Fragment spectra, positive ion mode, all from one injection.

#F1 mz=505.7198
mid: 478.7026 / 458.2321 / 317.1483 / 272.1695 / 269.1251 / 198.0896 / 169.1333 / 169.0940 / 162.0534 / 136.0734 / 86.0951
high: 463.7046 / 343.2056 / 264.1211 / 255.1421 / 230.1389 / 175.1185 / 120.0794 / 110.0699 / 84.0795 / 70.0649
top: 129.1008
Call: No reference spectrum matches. No confident formula. Fragments with one fitting formula: 86.0951 C5H12N+, 84.0795 C5H10N+, 70.0649 C4H8N+. Commonly read as 84.0795 (lysine or pipecolate immonium), 70.0649 (proline immonium), though other structures fit. Retention time: 157 s.

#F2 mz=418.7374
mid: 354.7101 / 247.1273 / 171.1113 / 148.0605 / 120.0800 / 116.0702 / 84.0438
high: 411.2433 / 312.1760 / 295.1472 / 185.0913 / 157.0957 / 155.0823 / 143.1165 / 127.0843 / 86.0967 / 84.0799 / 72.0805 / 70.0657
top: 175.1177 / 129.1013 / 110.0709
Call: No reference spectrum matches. No confident formula. Fragments with one fitting formula: 116.0702 C5H10NO2+, 86.0967 C5H12N+, 84.0799 C5H10N+, 72.0805 C4H10N+, 70.0657 C4H8N+. Commonly read as 86.0967 (leucine or isoleucine immonium), 84.0799 (lysine or pipecolate immonium), 70.0657 (proline immonium), though other structures fit. Retention time: 155 s.

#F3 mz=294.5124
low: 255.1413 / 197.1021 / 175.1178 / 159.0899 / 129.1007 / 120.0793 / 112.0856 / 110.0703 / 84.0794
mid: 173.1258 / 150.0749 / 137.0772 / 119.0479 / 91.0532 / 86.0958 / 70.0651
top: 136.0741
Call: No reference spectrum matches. No confident formula. Fragments with one fitting formula: 86.0958 C5H12N+, 70.0651 C4H8N+. Retention time: 158 s.

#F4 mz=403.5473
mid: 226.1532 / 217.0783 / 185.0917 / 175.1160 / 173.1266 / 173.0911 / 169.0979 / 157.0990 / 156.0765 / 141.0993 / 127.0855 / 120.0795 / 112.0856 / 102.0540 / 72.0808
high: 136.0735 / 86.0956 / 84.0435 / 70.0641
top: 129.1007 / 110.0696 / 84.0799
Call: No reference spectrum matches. No confident formula. Fragments with one fitting formula: 102.0540 C4H8NO2+, 86.0956 C5H12N+, 84.0799 C5H10N+, 72.0808 C4H10N+, 70.0641 C4H8N+. Commonly read as 86.0956 (leucine or isoleucine immonium), 84.0799 (lysine or pipecolate immonium), 70.0641 (proline immonium), though other structures fit. Retention time: 156 s.

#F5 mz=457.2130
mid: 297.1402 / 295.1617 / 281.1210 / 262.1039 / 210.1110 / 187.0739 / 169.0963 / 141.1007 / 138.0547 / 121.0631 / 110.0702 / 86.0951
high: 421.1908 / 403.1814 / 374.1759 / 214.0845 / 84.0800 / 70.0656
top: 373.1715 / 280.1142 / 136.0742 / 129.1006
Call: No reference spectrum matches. No confident formula. Losses from the precursor: 2 H2O to 421.1908, 3 H2O to 403.1814, C6H10O5 to 295.1617. Fragments with one fitting formula: 86.0951 C5H12N+, 84.0800 C5H10N+, 70.0656 C4H8N+. Commonly read as 84.0800 (lysine or pipecolate immonium), 70.0656 (proline immonium), though other structures fit. Retention time: 156 s.

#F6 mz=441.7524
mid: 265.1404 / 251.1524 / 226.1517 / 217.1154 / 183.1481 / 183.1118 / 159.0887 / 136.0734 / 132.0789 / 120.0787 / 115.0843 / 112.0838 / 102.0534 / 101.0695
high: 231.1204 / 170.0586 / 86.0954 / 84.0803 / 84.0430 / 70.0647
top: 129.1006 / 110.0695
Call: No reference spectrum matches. No confident formula. Fragments with one fitting formula: 86.0954 C5H12N+, 84.0803 C5H10N+, 70.0647 C4H8N+. Commonly read as 86.0954 (leucine or isoleucine immonium), 84.0803 (lysine or pipecolate immonium), 70.0647 (proline immonium), though other structures fit. Retention time: 159 s.

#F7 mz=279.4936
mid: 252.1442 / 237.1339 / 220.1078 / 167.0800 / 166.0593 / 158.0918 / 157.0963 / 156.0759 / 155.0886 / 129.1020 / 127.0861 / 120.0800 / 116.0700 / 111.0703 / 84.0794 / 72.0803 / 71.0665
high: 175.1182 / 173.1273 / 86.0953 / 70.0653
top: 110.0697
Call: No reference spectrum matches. No confident formula. Fragments with one fitting formula: 72.0803 C4H10N+, 70.0653 C4H8N+. Commonly read as 70.0653 (proline immonium), though other structures fit. Retention time: 156 s.

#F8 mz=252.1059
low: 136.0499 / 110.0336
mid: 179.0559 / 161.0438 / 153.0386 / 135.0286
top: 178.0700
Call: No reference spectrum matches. Ranked ion formulas (unconfirmed): C13H18NO2S+, score 0.23. Retention time: 158 s.

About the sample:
Source given for the study: food metagenome
MS platform: maXis
Preparation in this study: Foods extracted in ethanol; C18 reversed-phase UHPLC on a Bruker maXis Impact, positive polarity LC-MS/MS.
Extract: ethanol
Dose: 1x dilution
Method: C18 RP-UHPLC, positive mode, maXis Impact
Material: food
Title: FOOD Project - Plate 1
Repository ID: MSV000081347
